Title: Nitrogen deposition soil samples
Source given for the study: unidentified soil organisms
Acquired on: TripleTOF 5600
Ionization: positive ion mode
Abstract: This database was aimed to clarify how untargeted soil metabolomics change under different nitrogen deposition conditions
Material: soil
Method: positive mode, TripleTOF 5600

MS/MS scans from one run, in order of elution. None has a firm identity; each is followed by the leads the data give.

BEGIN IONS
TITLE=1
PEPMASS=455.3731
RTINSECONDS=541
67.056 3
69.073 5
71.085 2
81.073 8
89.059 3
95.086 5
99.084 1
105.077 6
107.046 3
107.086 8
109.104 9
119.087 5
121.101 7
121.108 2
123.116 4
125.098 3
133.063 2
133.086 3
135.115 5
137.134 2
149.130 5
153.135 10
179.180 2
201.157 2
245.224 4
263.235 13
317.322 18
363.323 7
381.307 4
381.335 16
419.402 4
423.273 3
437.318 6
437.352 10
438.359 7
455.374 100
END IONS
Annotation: The ion is C27H51O5+. Another ion of the same compound would help confirm this.

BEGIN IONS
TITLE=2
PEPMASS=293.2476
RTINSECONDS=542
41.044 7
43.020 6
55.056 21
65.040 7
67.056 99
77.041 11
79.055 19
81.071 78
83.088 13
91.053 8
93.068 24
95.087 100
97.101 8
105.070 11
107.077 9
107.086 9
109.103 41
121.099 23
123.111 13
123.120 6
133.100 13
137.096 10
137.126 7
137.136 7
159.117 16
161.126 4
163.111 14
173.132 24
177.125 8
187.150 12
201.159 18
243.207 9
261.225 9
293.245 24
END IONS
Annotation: Tentatively the lipid FA 18:3 methyl ester (C19H32O2, [M+H]+). Estimated probability 0.57.
Annotated peaks: 65.040: C5H5+; 67.056: C5H7+; 79.055: C6H7+; 81.071: C6H9+; 91.053: C7H7+; 95.087: C7H11+; 97.101: C7H13+; 105.070: C8H9+; 107.086: C8H11+; 109.103: C8H13+; 137.096: C9H13O+; 159.117: C12H15+; 293.245: C19H33O2+ (precursor)

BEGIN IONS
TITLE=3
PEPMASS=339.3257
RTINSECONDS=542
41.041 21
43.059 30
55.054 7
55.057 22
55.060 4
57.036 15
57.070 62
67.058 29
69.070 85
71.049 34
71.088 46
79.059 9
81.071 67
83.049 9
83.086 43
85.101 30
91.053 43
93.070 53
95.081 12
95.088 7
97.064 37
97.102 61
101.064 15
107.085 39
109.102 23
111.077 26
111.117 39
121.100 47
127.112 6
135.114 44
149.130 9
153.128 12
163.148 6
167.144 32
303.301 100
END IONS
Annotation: The ion is C22H43O2+. Likely class: Fatty Acyls. Estimated probability 1.00.
Annotated peaks: 55.054: C4H7+; 57.070: C4H9+; 69.070: C5H9+; 71.049: C4H7O+; 81.071: C6H9+; 83.049: C5H7O+; 83.086: C6H11+; 85.101: C6H13+; 93.070: C7H9+; 97.064: C6H9O+; 97.102: C7H13+; 107.085: C8H11+; 109.102: C8H13+; 111.117: C8H15+; 121.100: C9H13+; 127.112: C8H15O+; 153.128: C10H17O+; 163.148: C12H19+; 167.144: C11H19O+

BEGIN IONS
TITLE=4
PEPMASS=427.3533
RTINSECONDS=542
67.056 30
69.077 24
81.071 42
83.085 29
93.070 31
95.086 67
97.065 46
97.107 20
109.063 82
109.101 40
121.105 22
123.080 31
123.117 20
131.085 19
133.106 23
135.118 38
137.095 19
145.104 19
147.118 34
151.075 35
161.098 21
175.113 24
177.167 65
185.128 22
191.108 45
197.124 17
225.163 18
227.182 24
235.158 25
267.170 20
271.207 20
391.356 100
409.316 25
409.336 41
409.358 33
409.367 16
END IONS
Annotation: C29H47O2+; most likely C29H46O2 as [M+H]+. No structure assigned. Likely class: Steroids and steroid derivatives. This scan alone may not settle the call. Estimated probability 0.73.
Annotated peaks: 67.056: C5H7+; 81.071: C6H9+; 83.085: C6H11+; 93.070: C7H9+; 95.086: C7H11+; 97.065: C6H9O+; 109.101: C8H13+; 123.080: C8H11O+; 123.117: C9H15+; 131.085: C10H11+; 135.118: C10H15+; 147.118: C11H15+; 151.075: C9H11O2+; 161.098: C11H13O+; 175.113: C12H15O+; 191.108: C12H15O2+; 225.163: C17H21+; 227.182: C17H23+; 271.207: C19H27O+

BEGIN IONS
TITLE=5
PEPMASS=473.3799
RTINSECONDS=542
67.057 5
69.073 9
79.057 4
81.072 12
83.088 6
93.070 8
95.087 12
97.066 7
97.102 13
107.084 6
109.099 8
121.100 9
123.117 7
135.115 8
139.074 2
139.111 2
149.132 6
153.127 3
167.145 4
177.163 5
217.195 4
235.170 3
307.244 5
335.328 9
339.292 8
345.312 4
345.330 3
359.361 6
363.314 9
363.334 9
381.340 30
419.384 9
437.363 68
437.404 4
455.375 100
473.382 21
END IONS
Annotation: Probably MG 24:1;O2, C27H52O6, as [M+H]+. Estimated probability 0.73.
Annotated peaks: 81.072: C6H9+; 93.070: C7H9+; 95.087: C7H11+; 97.066: C6H9O+; 97.102: C7H13+; 107.084: C8H11+; 121.100: C9H13+; 123.117: C9H15+; 149.132: C11H17+; 177.163: C13H21+; 217.195: C16H25+; 339.292: C21H39O3+; 363.314: C20H43O5+; 381.340: C24H45O3+; 437.363: C27H49O4+; 455.375: C27H51O5+; 473.382: C27H53O6+ (precursor)

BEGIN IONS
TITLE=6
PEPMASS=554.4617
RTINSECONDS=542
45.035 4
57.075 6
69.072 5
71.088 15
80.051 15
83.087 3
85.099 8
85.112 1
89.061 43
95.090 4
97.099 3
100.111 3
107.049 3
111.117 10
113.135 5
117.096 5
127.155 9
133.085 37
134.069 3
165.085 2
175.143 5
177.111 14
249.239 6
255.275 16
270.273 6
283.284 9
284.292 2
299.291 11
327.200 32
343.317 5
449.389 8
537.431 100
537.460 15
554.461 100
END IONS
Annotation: By mass alone: 111.117 C8H15+, 89.061 C4H9O2+, 80.051 C5H6N+. Possible markers: 89.061 (polyethylene glycol unit). Formula: undetermined. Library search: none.

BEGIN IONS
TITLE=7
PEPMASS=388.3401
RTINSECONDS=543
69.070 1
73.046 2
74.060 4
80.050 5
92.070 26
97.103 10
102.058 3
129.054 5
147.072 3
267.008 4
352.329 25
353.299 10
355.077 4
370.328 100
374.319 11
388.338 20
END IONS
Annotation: Mass differences fit H2O to 370.328. By mass alone: 97.103 C7H13+, 92.070 C3H10NO2+. Formula: undetermined. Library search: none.

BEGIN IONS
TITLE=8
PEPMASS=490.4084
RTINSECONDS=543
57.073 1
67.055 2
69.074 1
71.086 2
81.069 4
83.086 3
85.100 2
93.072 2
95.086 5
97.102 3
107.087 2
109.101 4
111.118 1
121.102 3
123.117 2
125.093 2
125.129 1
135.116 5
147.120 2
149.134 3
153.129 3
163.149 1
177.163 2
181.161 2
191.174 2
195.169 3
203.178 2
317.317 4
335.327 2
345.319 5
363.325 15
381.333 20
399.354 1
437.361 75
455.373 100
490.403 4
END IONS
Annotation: Tentatively the lipid MG 24:1;O2 (C27H52O6, [M+NH4]+). Estimated probability 0.54.
Annotated peaks: 95.086: C7H11+; 135.116: C10H15+; 345.319: C24H41O+; 363.325: C24H43O2+; 437.361: C27H49O4+; 455.373: C27H51O5+

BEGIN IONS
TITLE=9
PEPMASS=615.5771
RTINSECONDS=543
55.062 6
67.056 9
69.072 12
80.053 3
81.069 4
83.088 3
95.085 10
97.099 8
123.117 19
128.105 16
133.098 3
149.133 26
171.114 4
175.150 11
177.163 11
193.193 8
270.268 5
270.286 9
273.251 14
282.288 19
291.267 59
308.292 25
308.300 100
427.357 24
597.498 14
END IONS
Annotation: By mass alone: 149.133 C11H17+, 123.117 C9H15+. Formula: undetermined. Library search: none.

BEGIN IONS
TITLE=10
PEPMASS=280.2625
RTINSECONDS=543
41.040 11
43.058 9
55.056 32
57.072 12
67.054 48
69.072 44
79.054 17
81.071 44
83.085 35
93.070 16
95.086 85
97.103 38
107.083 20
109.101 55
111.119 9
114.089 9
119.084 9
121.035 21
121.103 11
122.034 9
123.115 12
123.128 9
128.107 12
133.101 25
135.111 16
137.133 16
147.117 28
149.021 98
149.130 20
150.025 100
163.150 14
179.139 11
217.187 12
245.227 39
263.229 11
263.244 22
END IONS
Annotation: The ion is C18H34NO+.

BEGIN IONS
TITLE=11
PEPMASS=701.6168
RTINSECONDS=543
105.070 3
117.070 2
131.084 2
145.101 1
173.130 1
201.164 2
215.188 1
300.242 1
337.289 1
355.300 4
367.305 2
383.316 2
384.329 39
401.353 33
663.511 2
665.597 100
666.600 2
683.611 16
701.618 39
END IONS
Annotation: Tentatively CCCCCCC(O)CCCCCCCCCCC(=O)NCc1cccc(CNC(=O)CCCCCCCCCCC(O)CCCCCC)c1 or a related isomer (C44H80N2O4, [M+H]+). Estimated probability 0.55.
Candidates for C44H80N2O4 [M+H]+, with the chance of each: CCCCCCC(O)CCCCCCCCCCC(=O)NCc1cccc(CNC(=O)CCCCCCCCCCC(O)CCCCCC)c1 (0.55); CCCCCCC(O)CCCCCCCCCCC(=O)NCc1ccc(CNC(=O)CCCCCCCCCCC(O)CCCCCC)cc1 (0.05); other (0.40)
Annotated peaks: 355.300: C25H39O+; 384.329: C26H42NO+; 401.353: C26H45N2O+; 665.597: C44H77N2O2+; 683.611: C44H79N2O3+; 701.618: C44H81N2O4+ (precursor)

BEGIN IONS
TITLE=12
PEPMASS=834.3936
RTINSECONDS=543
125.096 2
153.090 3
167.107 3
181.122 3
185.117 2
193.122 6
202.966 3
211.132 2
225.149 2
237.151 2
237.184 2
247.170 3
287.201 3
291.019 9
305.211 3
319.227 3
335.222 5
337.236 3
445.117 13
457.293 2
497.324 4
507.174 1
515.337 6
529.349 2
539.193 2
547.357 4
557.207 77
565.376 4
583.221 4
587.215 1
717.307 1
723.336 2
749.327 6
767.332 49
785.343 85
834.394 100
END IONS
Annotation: Best ion formula, uncertain: C41H66Cl2NO12+. Estimated probability 0.57.
Candidates for C41H62Cl2O12 [M+NH4]+, with the chance of each: COC1CC(CC2OC(C(C)C(=O)O)C(C)CC2C)OC2(OC(C)(C3CCC(C)(C(O)C(OC)C(C)OC(=O)c4c(C)c(Cl)cc(Cl)c4O)O3)CC2C)C1C (0.20); other (0.80)
Annotated peaks: 193.122: C12H17O2+; 335.222: C20H31O4+; 547.357: C33H52ClO4+; 557.207: C28H39Cl2O7+; 583.221: C30H41Cl2O7+; 749.327: C40H55Cl2O9+; 767.332: C40H57Cl2O10+; 785.343: C40H59Cl2O11+; 834.394: C41H66Cl2NO12+ (precursor)

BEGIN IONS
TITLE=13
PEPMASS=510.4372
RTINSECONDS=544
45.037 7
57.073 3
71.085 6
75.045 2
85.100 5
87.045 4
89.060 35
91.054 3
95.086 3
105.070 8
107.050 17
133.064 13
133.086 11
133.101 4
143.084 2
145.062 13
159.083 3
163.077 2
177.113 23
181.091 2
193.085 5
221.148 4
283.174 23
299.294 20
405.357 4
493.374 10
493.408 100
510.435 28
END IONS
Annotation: Best ion formula, uncertain: C27H60NO7+. Estimated probability 0.58.
Annotated peaks: 71.085: C5H11+; 85.100: C6H13+; 87.045: C4H7O2+; 105.070: C8H9+; 107.050: C7H7O+; 133.064: C9H9O+; 133.101: C10H13+; 283.174: C12H27O7+; 493.408: C27H57O7+; 510.435: C27H60NO7+ (precursor)

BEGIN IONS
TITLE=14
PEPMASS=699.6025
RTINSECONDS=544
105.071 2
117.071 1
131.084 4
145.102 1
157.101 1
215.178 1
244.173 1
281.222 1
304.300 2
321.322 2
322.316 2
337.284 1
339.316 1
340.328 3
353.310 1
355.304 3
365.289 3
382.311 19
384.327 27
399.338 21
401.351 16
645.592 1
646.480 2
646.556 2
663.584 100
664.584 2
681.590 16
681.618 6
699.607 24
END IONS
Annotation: Best ion formula, uncertain: C44H79N2O4+. Another ion of the same compound would help confirm this. Estimated probability 0.65.
Annotated peaks: 382.311: C26H40NO+; 384.327: C26H42NO+; 399.338: C26H43N2O+; 663.584: C44H75N2O2+; 681.590: C44H77N2O3+; 699.607: C44H79N2O4+ (precursor)

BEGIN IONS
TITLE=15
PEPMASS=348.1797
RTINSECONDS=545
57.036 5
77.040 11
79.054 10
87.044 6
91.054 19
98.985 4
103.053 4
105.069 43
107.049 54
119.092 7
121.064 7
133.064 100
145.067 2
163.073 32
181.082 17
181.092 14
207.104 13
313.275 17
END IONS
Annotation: C19H26NO5+; most likely C19H22O5 as [M+NH4]+. No structure assigned. Estimated probability 0.73.
Candidates for C19H22O5 [M+NH4]+, with the chance of each: OCC(O)COc1ccc(Cc2ccc(OCC3CO3)cc2)cc1 (0.18); OCC(O)COc1ccccc1Cc1ccccc1OCC1CO1 (0.06); OCC(O)COc1ccccc1Cc1ccc(OCC2CO2)cc1 (0.05); other (0.71)
Annotated peaks: 77.040: C6H5+; 79.054: C6H7+; 87.044: C4H7O2+; 91.054: C7H7+; 103.053: C8H7+; 105.069: C8H9+; 107.049: C7H7O+; 121.064: C8H9O+; 133.064: C9H9O+; 207.104: C12H15O3+

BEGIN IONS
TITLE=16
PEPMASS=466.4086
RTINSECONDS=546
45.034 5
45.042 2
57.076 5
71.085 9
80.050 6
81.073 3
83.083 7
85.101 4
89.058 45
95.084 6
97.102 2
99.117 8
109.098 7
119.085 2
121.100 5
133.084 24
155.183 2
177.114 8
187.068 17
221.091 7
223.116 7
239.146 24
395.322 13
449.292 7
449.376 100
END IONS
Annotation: Best ion formula, uncertain: C25H56NO6+. This scan alone may not settle the call.
